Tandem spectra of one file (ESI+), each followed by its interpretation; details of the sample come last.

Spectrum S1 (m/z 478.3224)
209.1176[100] = C12H17O3+
251.1654[25] = C15H23O3+
100.1103[17]
136.0866[11]
135.0822[8]
305.1011[5]
161.0943[4]
164.9242[3]
64.9771[3]
197.1170[3]
Result: [M+NH4]+ of C27H40O6; best candidate, uncertain: CC(C)OCC(O)COc1ccc(C(C)(C)c2ccc(OCC(O)COC(C)C)cc2)cc1. Likely class: Benzene and substituted derivatives. This scan alone may not settle the call. RT 176 s.
Possible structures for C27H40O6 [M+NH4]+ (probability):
CC(C)OCC(O)COc1ccc(C(C)(C)c2ccc(OCC(O)COC(C)C)cc2)cc1, p=0.53
something else, p=0.47

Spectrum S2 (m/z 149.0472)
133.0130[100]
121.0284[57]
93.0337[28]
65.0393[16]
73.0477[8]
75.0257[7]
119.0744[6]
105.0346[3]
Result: Best ion formula, uncertain: C6H5N4O+. This scan alone may not settle the call. RT 194 s.

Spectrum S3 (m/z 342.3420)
300.2886[100] = C18H38NO2+ (loss of C3H6)
99.0418[42]
104.0696[35] = C4H10NO2+
301.2897[30]
236.0608[6]
Result: Ion formula C21H44NO2+; adduct and structure open. This scan alone may not settle the call. RT 197 s.

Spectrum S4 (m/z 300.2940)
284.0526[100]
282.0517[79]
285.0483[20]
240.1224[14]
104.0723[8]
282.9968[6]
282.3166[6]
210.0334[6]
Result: Ion formula C18H38NO2+; adduct and structure open. This scan alone may not settle the call. Some main peaks are unassigned, so the spectrum may be mixed. RT 193 s.

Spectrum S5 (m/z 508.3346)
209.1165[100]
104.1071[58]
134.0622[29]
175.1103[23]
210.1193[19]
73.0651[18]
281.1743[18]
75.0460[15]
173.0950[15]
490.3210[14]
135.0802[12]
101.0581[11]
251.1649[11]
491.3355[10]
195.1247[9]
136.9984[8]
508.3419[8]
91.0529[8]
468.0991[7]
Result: Mass differences fit H2O to 490.3210. Low-mass fragments fit 104.1071 C5H14NO+, 73.0651 C4H9O+. Often a marker: 104.1071 (choline); isomers are possible. No formula scored well. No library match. RT 211 s.

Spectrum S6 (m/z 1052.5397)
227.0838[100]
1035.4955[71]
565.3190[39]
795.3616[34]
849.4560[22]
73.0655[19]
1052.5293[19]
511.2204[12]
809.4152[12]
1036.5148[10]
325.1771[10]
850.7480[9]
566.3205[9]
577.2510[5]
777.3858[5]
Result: Mass differences fit C8H13NO5 to 849.4560. Low-mass fragments fit 73.0655 C4H9O+. No formula scored well. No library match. RT 201 s.

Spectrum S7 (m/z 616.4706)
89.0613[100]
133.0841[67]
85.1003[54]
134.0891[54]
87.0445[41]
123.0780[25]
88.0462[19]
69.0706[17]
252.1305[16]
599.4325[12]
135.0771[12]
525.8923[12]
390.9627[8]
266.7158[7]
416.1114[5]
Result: C30H66NO11+; most likely C30H62O11 as [M+NH4]+. No structure assigned. Some main peaks are unassigned, so the spectrum may be mixed. RT 179 s.

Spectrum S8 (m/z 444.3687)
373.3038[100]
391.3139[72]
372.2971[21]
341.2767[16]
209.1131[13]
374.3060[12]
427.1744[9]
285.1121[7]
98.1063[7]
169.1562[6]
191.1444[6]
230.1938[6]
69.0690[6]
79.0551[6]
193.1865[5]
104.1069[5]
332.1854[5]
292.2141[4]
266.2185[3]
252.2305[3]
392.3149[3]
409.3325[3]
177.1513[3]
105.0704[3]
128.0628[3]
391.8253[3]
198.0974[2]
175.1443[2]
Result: Low-mass fragments fit 104.1069 C5H14NO+, 79.0551 C6H7+, 69.0690 C5H9+. No formula scored well. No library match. RT 177 s.

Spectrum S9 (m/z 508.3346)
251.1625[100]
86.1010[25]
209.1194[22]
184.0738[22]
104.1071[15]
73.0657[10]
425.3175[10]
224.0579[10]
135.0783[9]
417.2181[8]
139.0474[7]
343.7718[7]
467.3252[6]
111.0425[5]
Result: Low-mass fragments fit 104.1071 C5H14NO+, 73.0657 C4H9O+. Often a marker: 104.1071 (choline); isomers are possible. No formula scored well. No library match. RT 211 s.

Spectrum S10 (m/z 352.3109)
89.0601[100]
133.0866[13]
85.1010[13] = C6H13+
69.0697[7] = C5H9+
71.0857[7] = C5H11+
77.0408[7]
135.0808[6] = C9H11O+
151.0946[5]
107.0709[5] = C4H11O3+
114.0533[3]
184.1024[2]
177.1137[1]
Result: Tentatively 2-[2-[2-(2-decoxyethoxy)ethoxy]ethoxy]ethanol, CCCCCCCCCCOCCOCCOCCOCCO or a related isomer (C18H38O5, [M+NH4]+). Likely class: Organooxygen compounds. RT 190 s.
Possible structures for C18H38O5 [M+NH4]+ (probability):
2-[2-[2-(2-decoxyethoxy)ethoxy]ethoxy]ethanol, CCCCCCCCCCOCCOCCOCCOCCO, p=0.34
2-[2-[2-[2-(8-methylnonoxy)ethoxy]ethoxy]ethoxy]ethanol, CC(C)CCCCCCCOCCOCCOCCOCCO, p=0.08
something else, p=0.58

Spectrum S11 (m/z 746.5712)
89.0590[100] = C4H9O2+
133.0857[99] = C6H13O3+
177.1137[53] = C11H15NO+•
183.2112[33] = C13H27+
195.1200[25]
251.1590[17]
334.2050[15]
101.0937[15]
568.2917[10]
271.2628[7] = C17H35O2+
Result: Best ion formula, uncertain: C37H80NO13+. RT 205 s.

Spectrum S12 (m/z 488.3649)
85.1011[100] = C6H13+
89.0604[96]
233.1881[82]
165.0936[81]
277.2159[52]
453.2288[51]
359.2082[46] = C18H31O7+ (loss of C8H19N)
359.3129[27] = C21H43O4+ (loss of C5H7NO3)
133.0867[24]
91.0531[23] = C7H7+
89.0062[21]
148.0831[20]
119.0505[14]
121.0654[11] = C8H9O+
321.2414[10]
Result: Likely CC(C)(C)CC(C)(C)c1ccc(OCCOCCOCCOCCOCCOCCO)cc1 (C26H46O7, [M+NH4]+). Likely class: Benzene and substituted derivatives. This scan alone may not settle the call. RT 190 s.
Possible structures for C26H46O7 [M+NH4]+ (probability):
CC(C)(C)CC(C)(C)c1ccc(OCCOCCOCCOCCOCCOCCO)cc1, p=0.71
something else, p=0.29

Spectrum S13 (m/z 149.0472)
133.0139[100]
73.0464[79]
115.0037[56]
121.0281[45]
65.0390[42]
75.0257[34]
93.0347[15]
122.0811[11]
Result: No formula scored well. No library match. RT 210 s.

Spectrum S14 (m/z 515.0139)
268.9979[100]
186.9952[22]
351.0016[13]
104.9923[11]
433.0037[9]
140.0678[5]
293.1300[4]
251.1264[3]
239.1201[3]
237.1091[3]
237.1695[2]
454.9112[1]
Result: Probably not a sample metabolite as such: salt cluster ion, C12H18O12Na7+. RT 46 s.

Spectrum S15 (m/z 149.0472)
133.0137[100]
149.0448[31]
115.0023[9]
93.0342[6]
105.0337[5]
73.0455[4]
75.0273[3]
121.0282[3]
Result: Low-mass fragments fit 93.0342 C6H5O+. Ranked ion formulas (unconfirmed): C6H5N4O+ (score 0.71, explains 53%). The first would be C6H4N4O as [M+H]+. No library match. RT 210 s.

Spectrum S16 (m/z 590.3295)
531.2482[100] = C27H41NaO7P+ (loss of C3H9N)
86.0970[42] = C5H12N+
146.9796[27]
407.2525[26]
71.0861[26] = C5H11+
590.3239[20] = precursor
87.0448[13] = C4H7O2+
386.2830[13]
164.1175[10]
95.0861[9] = C7H11+
385.2783[9]
385.1809[9]
532.2499[6]
92.0573[6]
123.0425[5] = C5H8NaO2+
93.0706[4] = C7H9+
Result: A weak lead: LPC 22:6, C30H50NO7P, [M+Na]+. RT 195 s.

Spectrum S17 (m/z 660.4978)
89.0602[100] = C4H9O2+
133.0862[68] = C6H13O3+
90.0633[19]
643.4649[15] = C32H67O12+ (loss of NH3)
87.0456[12]
357.1497[10]
99.0799[10] = C6H11O+
309.1884[9] = C14H29O7+
221.1368[8] = C10H21O5+
390.2971[8]
73.0657[7] = C4H9O+
564.2936[6]
85.1006[6] = C6H13+
141.1616[5]
131.0697[5] = C6H11O3+
618.9844[4]
542.9662[3]
Result: Tentatively CCCCCCCCCCOCCOCCOCCOCCOCCOCCOCCOCCOCCOCCOCCO or a related isomer (C32H66O12, [M+NH4]+). Likely class: Organooxygen compounds. RT 181 s.
Possible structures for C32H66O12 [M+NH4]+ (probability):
CCCCCCCCCCOCCOCCOCCOCCOCCOCCOCCOCCOCCOCCOCCO, p=0.25
something else, p=0.75

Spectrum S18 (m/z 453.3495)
453.3435[100] = precursor
210.1475[27]
390.3146[17]
435.3347[16] = C24H43N4O3+ (loss of H2O)
340.2563[10]
389.8127[7]
444.3356[4]
100.1102[3]
105.0705[3] = C8H9+
309.2525[3] = C18H33N2O2+ (loss of C6H12N2O2)
294.9053[2]
112.0780[2]
287.1343[2]
390.8146[2]
182.1886[2]
226.1984[2]
140.0738[2]
227.1940[1]
267.7135[1]
436.3328[1]
211.1537[1]
228.1606[1]
380.8180[1]
Result: [M+H]+ of C24H44N4O4; best candidate, uncertain: O=C1CCCCC(=O)NCCCCCCNC(=O)CCCCC(=O)NCCCCCCN1. Likely class: Lactams. This scan alone may not settle the call. RT 52 s.
Possible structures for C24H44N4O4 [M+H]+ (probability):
O=C1CCCCC(=O)NCCCCCCNC(=O)CCCCC(=O)NCCCCCCN1, p=0.62
something else, p=0.38

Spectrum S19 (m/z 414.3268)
91.0539[100] = C7H7+
87.0421[27]
67.0538[25] = C5H7+
209.0776[24]
121.0644[23] = C8H9O+
119.0882[19]
201.1234[16]
80.9488[14]
175.1105[11] = C12H15O+
282.1669[11]
339.2679[5]
Result: Best ion formula, uncertain: C23H44NO5+. This scan alone may not settle the call. RT 206 s.

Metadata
Mass spectrometer: 6560 Q-TOF LC/MS
Preparation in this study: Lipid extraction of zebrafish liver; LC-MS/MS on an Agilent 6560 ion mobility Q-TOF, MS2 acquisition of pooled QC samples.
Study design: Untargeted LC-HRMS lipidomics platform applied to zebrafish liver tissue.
Run type: pooled QC
Study: Lipidomics of zebrafish liver tissues
Tags: lipidomics
